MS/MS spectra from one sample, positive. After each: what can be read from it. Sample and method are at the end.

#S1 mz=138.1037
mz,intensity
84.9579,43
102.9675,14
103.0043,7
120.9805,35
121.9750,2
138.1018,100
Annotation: Ion formula probably C7H12N3+. A better scan would help confirm this. Retention time: 10.0 min.

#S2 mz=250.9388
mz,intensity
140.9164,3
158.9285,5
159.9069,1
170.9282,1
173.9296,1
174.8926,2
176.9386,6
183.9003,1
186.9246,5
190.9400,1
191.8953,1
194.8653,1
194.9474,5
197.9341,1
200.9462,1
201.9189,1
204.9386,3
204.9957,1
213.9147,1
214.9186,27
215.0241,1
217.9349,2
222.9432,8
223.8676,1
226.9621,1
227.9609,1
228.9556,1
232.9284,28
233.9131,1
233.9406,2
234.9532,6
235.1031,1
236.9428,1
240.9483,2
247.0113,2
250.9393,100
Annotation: Likely inorganic or metal-containing ion. Retention time: 10.0 min.

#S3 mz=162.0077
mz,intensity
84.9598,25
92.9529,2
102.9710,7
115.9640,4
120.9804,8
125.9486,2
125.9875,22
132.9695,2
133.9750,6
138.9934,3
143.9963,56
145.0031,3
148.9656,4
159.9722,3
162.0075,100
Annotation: Likely inorganic or metal-containing ion. Retention time: 10.0 min.

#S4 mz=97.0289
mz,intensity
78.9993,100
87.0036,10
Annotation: Ion formula probably C5H5O2+. A better scan would help confirm this. Retention time: 10.0 min.

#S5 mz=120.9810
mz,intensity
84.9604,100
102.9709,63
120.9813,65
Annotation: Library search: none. Formula: undetermined. Neutral losses: H2O to 102.9709, 2 H2O to 84.9604. Retention time: 10.0 min.

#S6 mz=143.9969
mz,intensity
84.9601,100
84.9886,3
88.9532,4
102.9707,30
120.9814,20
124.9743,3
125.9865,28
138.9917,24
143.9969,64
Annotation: Likely inorganic or metal-containing ion. Retention time: 10.0 min.

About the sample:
Organism: Homo sapiens
Instrument: maXis
Study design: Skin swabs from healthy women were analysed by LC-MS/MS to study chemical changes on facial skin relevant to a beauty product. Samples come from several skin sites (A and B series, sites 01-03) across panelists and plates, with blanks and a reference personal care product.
Run details: material: facial skin swab; clinical group: healthy; extract: ethanol-water 1:1; method: C18 reverse phase, ESI positive, maXis
Title: Shiseido skin samples
